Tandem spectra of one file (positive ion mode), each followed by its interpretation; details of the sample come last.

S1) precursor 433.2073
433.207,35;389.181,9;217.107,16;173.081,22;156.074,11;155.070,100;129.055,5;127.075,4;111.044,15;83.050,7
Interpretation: [M+H]+ of C20H32O10; best candidate, uncertain: 1,4,7,14,17,20-hexaoxacyclohexacosane-8,13,21,26-tetrone, O=C1CCCCC(=O)OCCOCCOC(=O)CCCCC(=O)OCCOCCO1. Likely class: Carboxylic acids and derivatives. Retention time: 3.2 min.
Ranked candidates for C20H32O10 [M+H]+: 1,4,7,14,17,20-hexaoxacyclohexacosane-8,13,21,26-tetrone, O=C1CCCCC(=O)OCCOCCOC(=O)CCCCC(=O)OCCOCCO1 0.67 | not listed 0.33
Assigned peaks: 83.050 = C5H7O+ | 111.044 = C6H7O2+ | 129.055 = C6H9O3+ | 155.070 = C8H11O3+ | 173.081 = C8H13O4+ | 217.107 = C10H17O5+ | 389.181 = C18H29O9+ loss of C2H4O | 433.207 = C20H33O10+ (precursor)

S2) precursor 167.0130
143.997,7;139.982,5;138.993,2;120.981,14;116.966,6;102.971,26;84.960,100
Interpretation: Reads as inorganic or metal-containing ion. Retention time: 3.1 min.

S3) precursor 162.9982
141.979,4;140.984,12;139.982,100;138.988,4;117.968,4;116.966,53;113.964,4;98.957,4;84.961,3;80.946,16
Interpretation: Reads as inorganic or metal-containing ion. Retention time: 3.2 min.

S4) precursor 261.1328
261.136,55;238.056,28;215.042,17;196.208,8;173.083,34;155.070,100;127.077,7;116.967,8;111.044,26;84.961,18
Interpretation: Reads as magnesium adduct ion (MgC12H19N3O2+). Retention time: 3.3 min.

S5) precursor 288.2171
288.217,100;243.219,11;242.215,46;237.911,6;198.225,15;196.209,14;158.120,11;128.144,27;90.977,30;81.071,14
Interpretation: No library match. Formula: undetermined. Fragments with one fitting formula: 158.120 C8H16NO2+, 128.144 C8H18N+, 81.071 C6H9+. Retention time: 3.2 min.

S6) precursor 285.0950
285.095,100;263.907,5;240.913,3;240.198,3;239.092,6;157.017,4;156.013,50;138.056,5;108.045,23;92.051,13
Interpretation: Tentative composition C11H18NaO7+. Another ion of the same compound would help confirm this. Retention time: 3.3 min.

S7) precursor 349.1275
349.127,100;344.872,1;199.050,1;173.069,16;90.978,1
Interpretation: Tentative composition C17H18N4NaO3+. Retention time: 3.3 min.
Ranked candidates for C17H18N4O3 [M+Na]+: 1,3-bis[(E)-(2-methoxyphenyl)methylideneamino]urea, COc1ccccc1C=NNC(=O)NN=Cc1ccccc1OC 0.24 | 1,3-bis[benzoyl(methyl)amino]urea, CN(NC(=O)NN(C)C(=O)c1ccccc1)C(=O)c1ccccc1 0.04 | not listed 0.72

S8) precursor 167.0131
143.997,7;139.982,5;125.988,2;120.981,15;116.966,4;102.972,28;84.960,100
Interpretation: Reads as inorganic or metal-containing ion. Retention time: 3.3 min.

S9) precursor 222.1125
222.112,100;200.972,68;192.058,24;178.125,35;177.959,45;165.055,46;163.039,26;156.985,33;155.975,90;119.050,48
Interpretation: Ion formula C12H16NO3+; adduct and structure open. Retention time: 3.2 min.

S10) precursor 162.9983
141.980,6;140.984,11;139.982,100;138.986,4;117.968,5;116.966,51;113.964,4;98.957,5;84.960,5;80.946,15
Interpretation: Reads as inorganic or metal-containing ion. Retention time: 3.3 min.

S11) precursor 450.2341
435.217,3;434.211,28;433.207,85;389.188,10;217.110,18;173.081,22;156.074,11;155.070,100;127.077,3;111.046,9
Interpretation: [M+NH4]+ of C20H32O10, probably 1,4,7,14,17,20-hexaoxacyclohexacosane-8,13,21,26-tetrone, O=C1CCCCC(=O)OCCOCCOC(=O)CCCCC(=O)OCCOCCO1. Retention time: 3.3 min.
Ranked candidates for C20H32O10 [M+NH4]+: 1,4,7,14,17,20-hexaoxacyclohexacosane-8,13,21,26-tetrone, O=C1CCCCC(=O)OCCOCCOC(=O)CCCCC(=O)OCCOCCO1 0.74 | not listed 0.26
Assigned peaks: 111.046 = C6H7O2+ | 155.070 = C8H11O3+ | 173.081 = C8H13O4+ | 433.207 = C20H33O10+ loss of NH3

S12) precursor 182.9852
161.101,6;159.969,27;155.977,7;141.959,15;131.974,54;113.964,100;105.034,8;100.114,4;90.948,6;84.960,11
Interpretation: Reads as inorganic or metal-containing ion. Retention time: 3.2 min.

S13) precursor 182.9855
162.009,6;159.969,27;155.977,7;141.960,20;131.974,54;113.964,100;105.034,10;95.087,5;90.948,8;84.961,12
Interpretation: Reads as inorganic or metal-containing ion. Retention time: 3.3 min.

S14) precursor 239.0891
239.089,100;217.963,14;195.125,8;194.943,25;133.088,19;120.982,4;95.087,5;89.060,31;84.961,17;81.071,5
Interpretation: Ion formula C10H16NaO5+; adduct and structure open. Another ion of the same compound would help confirm this. Retention time: 3.1 min.

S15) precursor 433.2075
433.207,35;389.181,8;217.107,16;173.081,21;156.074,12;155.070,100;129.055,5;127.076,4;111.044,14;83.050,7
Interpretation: [M+H]+ of C20H32O10; best candidate, uncertain: 1,4,7,14,17,20-hexaoxacyclohexacosane-8,13,21,26-tetrone, O=C1CCCCC(=O)OCCOCCOC(=O)CCCCC(=O)OCCOCCO1. Likely class: Carboxylic acids and derivatives. Retention time: 3.3 min.
Ranked candidates for C20H32O10 [M+H]+: 1,4,7,14,17,20-hexaoxacyclohexacosane-8,13,21,26-tetrone, O=C1CCCCC(=O)OCCOCCOC(=O)CCCCC(=O)OCCOCCO1 0.67 | not listed 0.33
Assigned peaks: 83.050 = C5H7O+ | 111.044 = C6H7O2+ | 127.076 = C7H11O2+ | 129.055 = C6H9O3+ | 155.070 = C8H11O3+ | 173.081 = C8H13O4+ | 217.107 = C10H17O5+ | 389.181 = C18H29O9+ loss of C2H4O | 433.207 = C20H33O10+ (precursor)

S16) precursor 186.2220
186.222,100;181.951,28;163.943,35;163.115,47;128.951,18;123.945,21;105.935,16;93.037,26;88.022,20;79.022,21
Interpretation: Tentative composition C12H28N+. May be an in-source fragment. Much of the strong signal is not assigned to this ion. Retention time: 3.3 min.

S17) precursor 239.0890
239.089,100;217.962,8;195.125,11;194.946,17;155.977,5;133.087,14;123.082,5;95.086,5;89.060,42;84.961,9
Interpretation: [M+Na]+ of C10H16O5; best candidate, uncertain: Lactone G (AA-DEG), O=C1CCCCC(=O)OCCOCCO1. Another ion of the same compound would help confirm this. Retention time: 3.2 min.
Assigned peaks: 89.060 = C4H9O2+ | 95.086 = C7H11+ | 123.082 = C8H11O+ | 133.087 = C6H13O3+ | 239.089 = C10H16NaO5+ (precursor)

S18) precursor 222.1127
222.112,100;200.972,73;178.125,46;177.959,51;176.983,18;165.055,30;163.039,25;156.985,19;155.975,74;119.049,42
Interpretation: Ion formula C12H16NO3+; adduct and structure open. Much of the strong signal is not assigned to this ion. Retention time: 3.3 min.

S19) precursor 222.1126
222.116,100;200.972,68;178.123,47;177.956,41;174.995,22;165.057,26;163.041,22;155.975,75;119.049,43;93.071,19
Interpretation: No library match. Formula: undetermined. Losses from the precursor: CO2 to 178.123, C5H7NO3 to 93.071. Fragments with one fitting formula: 93.071 C7H9+. Retention time: 3.3 min.

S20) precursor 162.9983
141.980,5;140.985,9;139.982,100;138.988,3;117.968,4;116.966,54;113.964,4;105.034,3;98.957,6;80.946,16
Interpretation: Reads as inorganic or metal-containing ion. Retention time: 3.1 min.

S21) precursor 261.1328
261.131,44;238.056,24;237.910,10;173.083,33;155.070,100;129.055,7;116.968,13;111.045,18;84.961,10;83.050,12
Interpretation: Reads as magnesium adduct ion (MgC12H19N3O2+). Retention time: 3.2 min.

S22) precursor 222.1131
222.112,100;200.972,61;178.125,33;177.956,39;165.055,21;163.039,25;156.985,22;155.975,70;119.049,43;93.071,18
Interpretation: Ion formula C12H16NO3+; adduct and structure open. Retention time: 3.4 min.

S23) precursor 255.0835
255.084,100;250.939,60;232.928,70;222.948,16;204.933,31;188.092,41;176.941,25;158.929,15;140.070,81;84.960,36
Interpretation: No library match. Formula: undetermined. Retention time: 3.4 min.

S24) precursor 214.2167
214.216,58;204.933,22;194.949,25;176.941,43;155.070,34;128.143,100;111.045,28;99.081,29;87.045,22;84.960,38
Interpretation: Ion C13H28NO+, likely [M+H]+ of C13H27NO; structure open. Much of the strong signal is not assigned to this ion. Retention time: 3.2 min.

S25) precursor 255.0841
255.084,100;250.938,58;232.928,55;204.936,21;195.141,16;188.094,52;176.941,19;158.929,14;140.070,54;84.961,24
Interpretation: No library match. Formula: undetermined. Retention time: 3.1 min.

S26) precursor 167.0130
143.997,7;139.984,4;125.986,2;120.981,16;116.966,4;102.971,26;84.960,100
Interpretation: Reads as inorganic or metal-containing ion. Retention time: 3.4 min.

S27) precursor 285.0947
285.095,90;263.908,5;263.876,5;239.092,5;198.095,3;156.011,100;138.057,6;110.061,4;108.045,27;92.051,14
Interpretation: Tentative composition C11H18NaO7+. Another ion of the same compound would help confirm this. Much of the strong signal is not assigned to this ion. Retention time: 3.2 min.

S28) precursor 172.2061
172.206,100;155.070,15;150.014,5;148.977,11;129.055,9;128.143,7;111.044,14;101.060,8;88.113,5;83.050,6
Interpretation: Tentative composition C11H26N+. The call may need more than this one scan. Retention time: 3.3 min.

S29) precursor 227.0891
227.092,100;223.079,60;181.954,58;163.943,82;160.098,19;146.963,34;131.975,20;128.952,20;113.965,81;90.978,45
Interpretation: Reads as inorganic or metal-containing ion. A better scan would help confirm this. Retention time: 3.1 min.

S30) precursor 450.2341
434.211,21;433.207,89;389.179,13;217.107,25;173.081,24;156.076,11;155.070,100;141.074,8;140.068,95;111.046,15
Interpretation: [M+NH4]+ of C20H32O10, probably 1,4,7,14,17,20-hexaoxacyclohexacosane-8,13,21,26-tetrone, O=C1CCCCC(=O)OCCOCCOC(=O)CCCCC(=O)OCCOCCO1. Likely class: Carboxylic acids and derivatives. Retention time: 3.4 min.
Ranked candidates for C20H32O10 [M+NH4]+: 1,4,7,14,17,20-hexaoxacyclohexacosane-8,13,21,26-tetrone, O=C1CCCCC(=O)OCCOCCOC(=O)CCCCC(=O)OCCOCCO1 0.71 | not listed 0.29
Assigned peaks: 111.046 = C6H7O2+ | 155.070 = C8H11O3+ | 173.081 = C8H13O4+ | 217.107 = C10H17O5+ | 389.179 = C18H29O9+ loss of C2H7NO | 433.207 = C20H33O10+ loss of NH3

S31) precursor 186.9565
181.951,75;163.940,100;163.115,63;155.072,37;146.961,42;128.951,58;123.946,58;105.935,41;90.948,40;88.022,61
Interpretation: Reads as inorganic or metal-containing ion. A better scan would help confirm this. Retention time: 3.1 min.

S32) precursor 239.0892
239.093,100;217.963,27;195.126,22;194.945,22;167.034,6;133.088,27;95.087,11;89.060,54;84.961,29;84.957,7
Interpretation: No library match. Formula: undetermined. Fragments with one fitting formula: 95.087 C7H11+, 89.060 C4H9O2+. Possible markers: 89.060 (polyethylene glycol unit). Retention time: 3.3 min.

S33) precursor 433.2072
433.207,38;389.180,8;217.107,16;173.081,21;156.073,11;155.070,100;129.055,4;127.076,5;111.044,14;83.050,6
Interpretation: [M+H]+ of C20H32O10; best candidate, uncertain: 1,4,7,14,17,20-hexaoxacyclohexacosane-8,13,21,26-tetrone, O=C1CCCCC(=O)OCCOCCOC(=O)CCCCC(=O)OCCOCCO1. Likely class: Carboxylic acids and derivatives. Retention time: 3.1 min.
Ranked candidates for C20H32O10 [M+H]+: 1,4,7,14,17,20-hexaoxacyclohexacosane-8,13,21,26-tetrone, O=C1CCCCC(=O)OCCOCCOC(=O)CCCCC(=O)OCCOCCO1 0.67 | not listed 0.33
Assigned peaks: 83.050 = C5H7O+ | 111.044 = C6H7O2+ | 127.076 = C7H11O2+ | 155.070 = C8H11O3+ | 173.081 = C8H13O4+ | 217.107 = C10H17O5+ | 389.180 = C18H29O9+ loss of C2H4O | 433.207 = C20H33O10+ (precursor)

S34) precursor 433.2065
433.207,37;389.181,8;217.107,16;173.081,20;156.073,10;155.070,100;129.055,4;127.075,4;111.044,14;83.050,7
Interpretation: [M+H]+ of C20H32O10; best candidate, uncertain: 1,4,7,14,17,20-hexaoxacyclohexacosane-8,13,21,26-tetrone, O=C1CCCCC(=O)OCCOCCOC(=O)CCCCC(=O)OCCOCCO1. Likely class: Carboxylic acids and derivatives. Retention time: 3.4 min.
Ranked candidates for C20H32O10 [M+H]+: 1,4,7,14,17,20-hexaoxacyclohexacosane-8,13,21,26-tetrone, O=C1CCCCC(=O)OCCOCCOC(=O)CCCCC(=O)OCCOCCO1 0.67 | not listed 0.33
Assigned peaks: 83.050 = C5H7O+ | 111.044 = C6H7O2+ | 127.075 = C7H11O2+ | 129.055 = C6H9O3+ | 155.070 = C8H11O3+ | 173.081 = C8H13O4+ | 217.107 = C10H17O5+ | 389.181 = C18H29O9+ loss of C2H4O | 433.207 = C20H33O10+ (precursor)

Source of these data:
Instrument: Q Exactive
Preparation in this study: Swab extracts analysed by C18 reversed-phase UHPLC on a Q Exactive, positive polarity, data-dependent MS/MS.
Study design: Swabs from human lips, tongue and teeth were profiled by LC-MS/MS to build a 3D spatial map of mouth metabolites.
Run type: standard
Method: C18 RP-UHPLC, Q Exactive, positive mode
Title: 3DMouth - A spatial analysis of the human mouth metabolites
